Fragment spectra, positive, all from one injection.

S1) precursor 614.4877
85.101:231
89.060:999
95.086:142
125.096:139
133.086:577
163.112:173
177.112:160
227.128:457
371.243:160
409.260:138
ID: C31H68NO10+; most likely C31H64O10 as [M+NH4]+. No structure assigned. Likely class: Organooxygen compounds. A better scan would help confirm this. Eluted at 400 s.
Candidates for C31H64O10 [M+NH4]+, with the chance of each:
CCCCCCCCCCCCCOCCOCCOCCOCCOCCOCCOCCOCCOCCO 0.30
CC(C)CCCCCCCCCCOCCOCCOCCOCCOCCOCCOCCOCCOCCO 0.13
other 0.57
Annotated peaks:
m/z 227.128 C12H19O4+
m/z 177.112 C8H17O4+
m/z 163.112 C11H15O+
m/z 95.086 C7H11+
m/z 89.060 C4H9O2+
m/z 85.101 C6H13+

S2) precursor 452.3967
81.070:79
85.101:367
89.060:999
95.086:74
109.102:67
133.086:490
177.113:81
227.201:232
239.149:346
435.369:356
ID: Tentatively CCCCCCCCCCCCCCOCCOCCOCCOCCOCCO or a related isomer (C24H50O6, [M+NH4]+). Likely class: Organooxygen compounds. Eluted at 411 s.
Candidates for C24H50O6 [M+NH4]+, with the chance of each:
CCCCCCCCCCCCCCOCCOCCOCCOCCOCCO 0.51
other 0.49
Annotated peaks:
m/z 435.369 C24H51O6+ (loss of NH3)
m/z 239.149 C10H23O6+
m/z 227.201 C14H27O2+
m/z 109.102 C8H13+
m/z 95.086 C7H11+
m/z 85.101 C6H13+
m/z 81.070 C6H9+

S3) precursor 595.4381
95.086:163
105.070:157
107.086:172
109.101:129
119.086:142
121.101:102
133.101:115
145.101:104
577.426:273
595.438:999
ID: Tentative composition C38H59O5+. A better scan would help confirm this. Eluted at 402 s.
Annotated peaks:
m/z 595.438 precursor
m/z 577.426 C38H57O4+ (loss of H2O)
m/z 145.101 C11H13+
m/z 119.086 C9H11+
m/z 109.101 C8H13+
m/z 107.086 C8H11+
m/z 105.070 C8H9+
m/z 95.086 C7H11+

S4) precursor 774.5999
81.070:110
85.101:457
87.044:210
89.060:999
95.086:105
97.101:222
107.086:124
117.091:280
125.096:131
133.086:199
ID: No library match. No formula scored well. Low-mass fragments fit 107.086 C8H11+, 97.101 C7H13+, 95.086 C7H11+, 89.060 C4H9O2+, 87.044 C4H7O2+, 85.101 C6H13+, 81.070 C6H9+. Eluted at 430 s.

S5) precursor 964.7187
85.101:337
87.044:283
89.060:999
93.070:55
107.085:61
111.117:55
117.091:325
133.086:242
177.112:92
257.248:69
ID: Tentatively CCCCCCCCCCCCCCCCOCCOCCOCCOCCOCCOCCOCCOCCOCCOCCOCCOCCOCCOCCOCCOCCO or a related isomer (C48H98O17, [M+NH4]+). Eluted at 433 s.
Candidates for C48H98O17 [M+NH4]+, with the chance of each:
CCCCCCCCCCCCCCCCOCCOCCOCCOCCOCCOCCOCCOCCOCCOCCOCCOCCOCCOCCOCCOCCO 0.60
other 0.40
Annotated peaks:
m/z 257.248 C16H33O2+
m/z 177.112 C8H17O4+
m/z 117.091 C6H13O2+
m/z 111.117 C8H15+
m/z 107.085 C8H11+
m/z 93.070 C7H9+
m/z 89.060 C4H9O2+
m/z 87.044 C4H7O2+
m/z 85.101 C6H13+

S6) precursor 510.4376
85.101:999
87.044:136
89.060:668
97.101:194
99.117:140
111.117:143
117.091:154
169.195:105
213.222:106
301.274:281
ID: Tentatively CCCCCCCCCCCCCCCOCCOCCOCCOCCOCCOCCO or a related isomer (C27H56O7, [M+NH4]+). Likely class: Organooxygen compounds. Eluted at 446 s.
Annotated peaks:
m/z 213.222 C14H29O+
m/z 169.195 C12H25+
m/z 117.091 C6H13O2+
m/z 111.117 C8H15+
m/z 99.117 C7H15+
m/z 97.101 C7H13+
m/z 87.044 C4H7O2+
m/z 85.101 C6H13+

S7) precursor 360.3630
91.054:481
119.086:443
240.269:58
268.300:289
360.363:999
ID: Tentatively (4-ethylphenyl)methyl-dimethyl-tetradecylazanium, CCCCCCCCCCCCCC[N+](C)(C)Cc1ccc(CC)cc1 or a related isomer (C25H46N, [M]+). Likely class: Benzene and substituted derivatives. Eluted at 431 s.
Candidates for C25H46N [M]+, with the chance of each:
(4-ethylphenyl)methyl-dimethyl-tetradecylazanium, CCCCCCCCCCCCCC[N+](C)(C)Cc1ccc(CC)cc1 0.49
Cetalkonium, CCCCCCCCCCCCCCCC[N+](C)(C)Cc1ccccc1 0.13
other 0.38
Annotated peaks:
m/z 360.363 precursor
m/z 268.300 C18H38N+ (loss of C7H8)
m/z 240.269 C16H34N+
m/z 119.086 C9H11+
m/z 91.054 C7H7+

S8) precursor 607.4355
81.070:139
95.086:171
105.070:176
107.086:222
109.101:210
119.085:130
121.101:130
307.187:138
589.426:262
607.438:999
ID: Ion formula C39H59O5+; adduct and structure open. A better scan would help confirm this. Eluted at 439 s.
Annotated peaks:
m/z 607.438 precursor
m/z 589.426 C39H57O4+ (loss of H2O)
m/z 119.085 C9H11+
m/z 109.101 C8H13+
m/z 107.086 C8H11+
m/z 105.070 C8H9+
m/z 95.086 C7H11+
m/z 81.070 C6H9+

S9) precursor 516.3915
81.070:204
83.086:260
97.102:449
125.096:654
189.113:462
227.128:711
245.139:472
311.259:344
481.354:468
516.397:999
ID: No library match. Tentative formulas, best first: C28H54NO7+ (100% of fragment height). If C28H54NO7+: fragment formulas: 481.354 C28H49O6+, 311.259 C19H35O3+, 245.139 C12H21O5+, 227.128 C12H19O4+, 189.113 C9H17O4+, 97.102 C7H13+, 83.086 C6H11+, 81.070 C6H9+. Neutral losses: H2O + NH3 to 481.354. Eluted at 442 s.

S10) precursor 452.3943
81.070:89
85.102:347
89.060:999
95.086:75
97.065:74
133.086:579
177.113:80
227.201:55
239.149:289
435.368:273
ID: Tentatively CCCCCCCCCCCCCCOCCOCCOCCOCCOCCO or a related isomer (C24H50O6, [M+NH4]+). Likely class: Organooxygen compounds. Eluted at 413 s.
Candidates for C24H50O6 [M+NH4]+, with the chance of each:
CCCCCCCCCCCCCCOCCOCCOCCOCCOCCO 0.52
other 0.48
Annotated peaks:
m/z 435.368 C24H51O6+ (loss of NH3)
m/z 239.149 C10H23O6+
m/z 227.201 C14H27O2+
m/z 97.065 C6H9O+
m/z 95.086 C7H11+
m/z 85.102 C6H13+
m/z 81.070 C6H9+

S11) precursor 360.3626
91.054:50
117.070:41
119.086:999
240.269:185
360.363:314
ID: Tentatively (4-ethylphenyl)methyl-dimethyl-tetradecylazanium, CCCCCCCCCCCCCC[N+](C)(C)Cc1ccc(CC)cc1 or a related isomer (C25H46N, [M]+). Likely class: Benzene and substituted derivatives. Eluted at 410 s.
Candidates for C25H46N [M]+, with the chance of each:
(4-ethylphenyl)methyl-dimethyl-tetradecylazanium, CCCCCCCCCCCCCC[N+](C)(C)Cc1ccc(CC)cc1 0.62
other 0.38
Annotated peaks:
m/z 360.363 precursor
m/z 240.269 C16H34N+
m/z 119.086 C9H11+
m/z 117.070 C9H9+
m/z 91.054 C7H7+

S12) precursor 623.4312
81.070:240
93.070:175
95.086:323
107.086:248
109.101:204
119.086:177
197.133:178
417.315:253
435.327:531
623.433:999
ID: Tentative composition C39H59O6+. Eluted at 414 s.
Annotated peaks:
m/z 623.433 precursor
m/z 435.327 C30H43O2+
m/z 417.315 C30H41O+
m/z 197.133 C15H17+
m/z 119.086 C9H11+
m/z 109.101 C8H13+
m/z 107.086 C8H11+
m/z 95.086 C7H11+
m/z 93.070 C7H9+
m/z 81.070 C6H9+

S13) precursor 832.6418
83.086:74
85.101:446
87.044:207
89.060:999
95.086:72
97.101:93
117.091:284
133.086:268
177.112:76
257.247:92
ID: Tentatively CCCCCCCCCCCCCCCCOCCOCCOCCOCCOCCOCCOCCOCCOCCOCCOCCOCCOCCO or a related isomer (C42H86O14, [M+NH4]+). Likely class: Organooxygen compounds. Eluted at 442 s.
Annotated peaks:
m/z 257.247 C16H33O2+
m/z 177.112 C8H17O4+
m/z 117.091 C6H13O2+
m/z 97.101 C7H13+
m/z 95.086 C7H11+
m/z 89.060 C4H9O2+
m/z 87.044 C4H7O2+
m/z 85.101 C6H13+
m/z 83.086 C6H11+

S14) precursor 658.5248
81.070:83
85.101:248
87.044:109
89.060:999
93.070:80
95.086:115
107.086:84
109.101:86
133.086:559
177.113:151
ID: Tentative composition C37H72NO8+. This spectrum alone may not be enough to confirm it. Eluted at 400 s.
Candidates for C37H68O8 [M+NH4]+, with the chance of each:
CCCCC(CC)C(=O)OCC(COC(=O)C(CC)CCCC)(COC(=O)C(CC)CCCC)COC(=O)C(CC)CCCC 0.19
CCCC(CCC)C(=O)OCC(COC(=O)C(CCC)CCC)(COC(=O)C(CCC)CCC)COC(=O)C(CCC)CCC 0.06
other 0.75
Annotated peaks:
m/z 109.101 C8H13+
m/z 107.086 C8H11+
m/z 95.086 C7H11+
m/z 93.070 C7H9+
m/z 87.044 C4H7O2+
m/z 85.101 C6H13+
m/z 81.070 C6H9+

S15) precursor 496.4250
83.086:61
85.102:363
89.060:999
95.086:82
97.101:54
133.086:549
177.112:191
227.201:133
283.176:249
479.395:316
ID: C26H58NO7+; most likely C26H54O7 as [M+NH4]+. No structure assigned. A better scan would help confirm this. Eluted at 408 s.
Candidates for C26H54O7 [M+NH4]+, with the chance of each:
3,6,9,12,15,18-Hexaoxadotriacontan-1-ol, CCCCCCCCCCCCCCOCCOCCOCCOCCOCCOCCO 0.33
other 0.67
Annotated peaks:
m/z 479.395 C26H55O7+ (loss of NH3)
m/z 283.176 C12H27O7+
m/z 227.201 C14H27O2+
m/z 97.101 C7H13+
m/z 95.086 C7H11+
m/z 85.102 C6H13+
m/z 83.086 C6H11+

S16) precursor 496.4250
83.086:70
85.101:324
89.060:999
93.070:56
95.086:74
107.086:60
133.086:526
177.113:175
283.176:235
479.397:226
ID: Tentatively 3,6,9,12,15,18-Hexaoxadotriacontan-1-ol, CCCCCCCCCCCCCCOCCOCCOCCOCCOCCOCCO or a related isomer (C26H54O7, [M+NH4]+). Eluted at 412 s.
Candidates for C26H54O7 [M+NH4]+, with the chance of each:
3,6,9,12,15,18-Hexaoxadotriacontan-1-ol, CCCCCCCCCCCCCCOCCOCCOCCOCCOCCOCCO 0.57
other 0.43
Annotated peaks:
m/z 479.397 C26H55O7+ (loss of NH3)
m/z 283.176 C12H27O7+
m/z 107.086 C8H11+
m/z 95.086 C7H11+
m/z 93.070 C7H9+
m/z 85.101 C6H13+
m/z 83.086 C6H11+

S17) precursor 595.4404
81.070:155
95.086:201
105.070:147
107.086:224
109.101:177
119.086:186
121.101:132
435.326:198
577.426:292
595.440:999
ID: Tentative composition C38H59O5+. A better scan would help confirm this. Eluted at 401 s.
Annotated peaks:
m/z 595.440 precursor
m/z 577.426 C38H57O4+ (loss of H2O)
m/z 435.326 C30H43O2+
m/z 119.086 C9H11+
m/z 109.101 C8H13+
m/z 107.086 C8H11+
m/z 105.070 C8H9+
m/z 95.086 C7H11+
m/z 81.070 C6H9+

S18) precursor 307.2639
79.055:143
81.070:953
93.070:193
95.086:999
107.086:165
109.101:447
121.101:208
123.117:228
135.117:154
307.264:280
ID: C20H35O2+; most likely C20H34O2 as [M+H]+. No structure assigned. Likely class: Fatty Acyls. Eluted at 427 s.
Annotated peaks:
m/z 307.264 precursor
m/z 135.117 C10H15+
m/z 123.117 C9H15+
m/z 109.101 C8H13+
m/z 107.086 C8H11+
m/z 95.086 C7H11+
m/z 93.070 C7H9+
m/z 81.070 C6H9+
m/z 79.055 C6H7+

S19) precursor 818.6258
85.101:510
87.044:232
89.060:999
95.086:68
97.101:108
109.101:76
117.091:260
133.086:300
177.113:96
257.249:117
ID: C41H88NO14+; most likely C41H84O14 as [M+NH4]+. No structure assigned. Eluted at 427 s.
Candidates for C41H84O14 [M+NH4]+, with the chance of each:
CCCCCCCCCCCCCCCOCCOCCOCCOCCOCCOCCOCCOCCOCCOCCOCCOCCOCCO 0.50
other 0.50
Annotated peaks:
m/z 257.249 C16H33O2+
m/z 177.113 C8H17O4+
m/z 117.091 C6H13O2+
m/z 109.101 C8H13+
m/z 97.101 C7H13+
m/z 95.086 C7H11+
m/z 89.060 C4H9O2+
m/z 87.044 C4H7O2+
m/z 85.101 C6H13+

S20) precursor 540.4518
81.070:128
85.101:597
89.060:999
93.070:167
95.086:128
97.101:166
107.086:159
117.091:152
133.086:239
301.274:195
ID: Tentatively CCCCCCCCCCCCCCOCCOCCOCCOCCOCCOCCOCCO or a related isomer (C28H58O8, [M+NH4]+). A better scan would help confirm this. Eluted at 428 s.
Candidates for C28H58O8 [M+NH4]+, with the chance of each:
CCCCCCCCCCCCCCOCCOCCOCCOCCOCCOCCOCCO 0.13
CCCCCCCCCCCCOCC(C)OCC(C)OCCOCCOCCOCCOCCO 0.05
other 0.82
Annotated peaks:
m/z 117.091 C6H13O2+
m/z 107.086 C8H11+
m/z 97.101 C7H13+
m/z 95.086 C7H11+
m/z 93.070 C7H9+
m/z 85.101 C6H13+
m/z 81.070 C6H9+

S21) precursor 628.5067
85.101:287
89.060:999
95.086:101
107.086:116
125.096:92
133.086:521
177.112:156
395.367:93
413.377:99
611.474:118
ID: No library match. No formula scored well. Low-mass fragments fit 107.086 C8H11+, 95.086 C7H11+, 89.060 C4H9O2+, 85.101 C6H13+. Eluted at 405 s.

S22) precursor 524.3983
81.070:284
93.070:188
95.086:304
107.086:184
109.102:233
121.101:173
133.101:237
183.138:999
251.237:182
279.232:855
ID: Tentative composition C30H54NO6+. A better scan would help confirm this. Eluted at 434 s.
Annotated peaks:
m/z 279.232 C18H31O2+
m/z 251.237 C17H31O+
m/z 183.138 C11H19O2+
m/z 109.102 C8H13+
m/z 107.086 C8H11+
m/z 95.086 C7H11+
m/z 93.070 C7H9+
m/z 81.070 C6H9+

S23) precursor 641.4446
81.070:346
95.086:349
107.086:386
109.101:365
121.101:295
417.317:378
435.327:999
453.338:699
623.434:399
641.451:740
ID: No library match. Tentative formulas, best first: C39H61O7+ (100% of fragment height); C38H62N2O4P+ (100% of fragment height). If right, neutral C39H60O7, [M+H]+. If C39H61O7+: assigned ions: 623.434 C39H59O6+, 453.338 C30H45O3+, 435.327 C30H43O2+, 417.317 C30H41O+, 109.101 C8H13+, 107.086 C8H11+, 95.086 C7H11+, 81.070 C6H9+. Neutral losses: H2O to 623.434. Eluted at 414 s.

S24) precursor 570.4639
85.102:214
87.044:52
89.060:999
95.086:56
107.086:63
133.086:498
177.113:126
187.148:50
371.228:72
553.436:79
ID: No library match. No formula scored well. Low-mass fragments fit 107.086 C8H11+, 95.086 C7H11+, 89.060 C4H9O2+, 87.044 C4H7O2+, 85.102 C6H13+. Eluted at 403 s.

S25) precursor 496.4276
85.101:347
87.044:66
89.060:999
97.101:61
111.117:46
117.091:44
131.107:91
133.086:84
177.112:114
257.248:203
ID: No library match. No formula scored well. Low-mass fragments fit 97.101 C7H13+, 89.060 C4H9O2+, 87.044 C4H7O2+, 85.101 C6H13+. Eluted at 427 s.

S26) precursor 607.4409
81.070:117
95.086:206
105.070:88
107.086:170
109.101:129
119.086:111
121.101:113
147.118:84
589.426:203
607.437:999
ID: Ion formula C39H59O5+; adduct and structure open. A better scan would help confirm this. Eluted at 440 s.
Annotated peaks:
m/z 607.437 precursor
m/z 589.426 C39H57O4+ (loss of H2O)
m/z 147.118 C11H15+
m/z 119.086 C9H11+
m/z 109.101 C8H13+
m/z 107.086 C8H11+
m/z 105.070 C8H9+
m/z 95.086 C7H11+
m/z 81.070 C6H9+

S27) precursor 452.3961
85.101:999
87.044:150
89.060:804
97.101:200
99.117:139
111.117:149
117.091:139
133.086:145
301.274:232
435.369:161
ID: Tentatively CCCCCCCCCCCCCCOCCOCCOCCOCCOCCO or a related isomer (C24H50O6, [M+NH4]+). Likely class: Organooxygen compounds. Eluted at 431 s.
Annotated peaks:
m/z 435.369 C24H51O6+ (loss of NH3)
m/z 117.091 C6H13O2+
m/z 111.117 C8H15+
m/z 99.117 C7H15+
m/z 97.101 C7H13+
m/z 87.044 C4H7O2+
m/z 85.101 C6H13+

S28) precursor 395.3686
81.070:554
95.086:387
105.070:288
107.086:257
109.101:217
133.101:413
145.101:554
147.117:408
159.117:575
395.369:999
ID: Tentative composition C29H47+. Likely class: Steroids and steroid derivatives. Eluted at 418 s.
Candidates, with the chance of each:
Ikshusterol, CCC(CCC(C)C1CCC2C3C(O)C=C4CC(O)CCC4(C)C3CCC12C)C(C)C as [M+H-2H2O]+ 0.19
Stigmast-4-ene-3,6-diol, CCC(CCC(C)C1CCC2C3CC(O)C4=CC(O)CCC4(C)C3CCC12C)C(C)C as [M+H-2H2O]+ 0.04
CCC(CCC(C)C1CCC2C3C=CC4=CC=CCC4(C)C3CCC12C)C(C)C as [M+H]+ 0.04
other 0.73
Annotated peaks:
m/z 395.369 precursor
m/z 159.117 C12H15+
m/z 147.117 C11H15+
m/z 145.101 C11H13+
m/z 109.101 C8H13+
m/z 107.086 C8H11+
m/z 105.070 C8H9+
m/z 95.086 C7H11+
m/z 81.070 C6H9+

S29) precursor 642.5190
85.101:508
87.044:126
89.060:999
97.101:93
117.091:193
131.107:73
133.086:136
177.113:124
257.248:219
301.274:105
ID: C33H72NO10+; most likely C33H68O10 as [M+NH4]+. No structure assigned. Likely class: Organooxygen compounds. Eluted at 438 s.
Candidates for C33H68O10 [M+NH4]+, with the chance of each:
CCCCCCCCCCCCOCCOCCOCCOCCOCCOCCOCCOCCOCCOC(C)C 0.17
other 0.83
Annotated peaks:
m/z 301.274 C18H37O3+
m/z 257.248 C16H33O2+
m/z 177.113 C8H17O4+
m/z 131.107 C7H15O2+
m/z 117.091 C6H13O2+
m/z 97.101 C7H13+
m/z 89.060 C4H9O2+
m/z 87.044 C4H7O2+
m/z 85.101 C6H13+

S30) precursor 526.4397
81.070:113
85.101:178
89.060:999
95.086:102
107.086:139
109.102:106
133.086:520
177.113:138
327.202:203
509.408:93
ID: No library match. No formula scored well. Low-mass fragments fit 109.102 C8H13+, 107.086 C8H11+, 95.086 C7H11+, 89.060 C4H9O2+, 85.101 C6H13+, 81.070 C6H9+. Eluted at 410 s.

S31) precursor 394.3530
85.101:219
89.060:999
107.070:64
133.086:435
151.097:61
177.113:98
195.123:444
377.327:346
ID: C21H48NO5+; most likely C21H44O5 as [M+NH4]+. No structure assigned. Likely class: Organooxygen compounds. A better scan would help confirm this. Eluted at 404 s.
Candidates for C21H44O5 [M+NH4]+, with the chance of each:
2-[2-[2-(2-tridecoxyethoxy)ethoxy]ethoxy]ethanol, CCCCCCCCCCCCCOCCOCCOCCOCCO 0.10
2-[2-[2-(2-tridecan-7-yloxyethoxy)ethoxy]ethoxy]ethanol, CCCCCCC(CCCCCC)OCCOCCOCCOCCO 0.05
CCCCCCCCCCCC(C)OCCOCCOCCOCCO (in silico) 0.04
other 0.81
Annotated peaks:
m/z 377.327 C21H45O5+ (loss of NH3)
m/z 195.123 C8H19O5+
m/z 151.097 C6H15O4+
m/z 107.070 C4H11O3+
m/z 85.101 C6H13+

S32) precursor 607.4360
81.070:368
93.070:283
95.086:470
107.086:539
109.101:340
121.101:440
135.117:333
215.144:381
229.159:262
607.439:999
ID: Tentative composition C39H59O5+. A better scan would help confirm this. Eluted at 429 s.
Annotated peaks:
m/z 607.439 precursor
m/z 229.159 C16H21O+
m/z 215.144 C15H19O+
m/z 135.117 C10H15+
m/z 109.101 C8H13+
m/z 107.086 C8H11+
m/z 95.086 C7H11+
m/z 93.070 C7H9+
m/z 81.070 C6H9+

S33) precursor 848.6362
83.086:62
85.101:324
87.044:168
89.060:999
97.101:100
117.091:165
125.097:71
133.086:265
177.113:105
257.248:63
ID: C42H90NO15+; most likely C42H86O15 as [M+NH4]+. No structure assigned. Likely class: Organooxygen compounds. Eluted at 411 s.
Candidates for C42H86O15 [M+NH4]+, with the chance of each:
CCCCCCCCCCCCCCOCCOCCOCCOCCOCCOCCOCCOCCOCCOCCOCCOCCOCCOCCO 0.47
other 0.53
Annotated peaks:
m/z 257.248 C16H33O2+
m/z 177.113 C8H17O4+
m/z 117.091 C6H13O2+
m/z 97.101 C7H13+
m/z 89.060 C4H9O2+
m/z 87.044 C4H7O2+
m/z 85.101 C6H13+
m/z 83.086 C6H11+

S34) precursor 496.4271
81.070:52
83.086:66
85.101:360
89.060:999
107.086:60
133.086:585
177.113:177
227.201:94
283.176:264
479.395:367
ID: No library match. No formula scored well. Low-mass fragments fit 107.086 C8H11+, 89.060 C4H9O2+, 85.101 C6H13+, 83.086 C6H11+, 81.070 C6H9+. Eluted at 408 s.

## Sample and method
Species named by the depositors: Homo sapiens
Mass spectrometer: Q Exactive
Preparation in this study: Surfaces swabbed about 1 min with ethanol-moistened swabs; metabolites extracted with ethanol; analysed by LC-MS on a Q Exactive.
Extract: ethanol
Setting: house
Material: surface swab
Project: Homechem LCMS data
Tags: human habitat, house, surfaces, kitchen, bathroom, living room
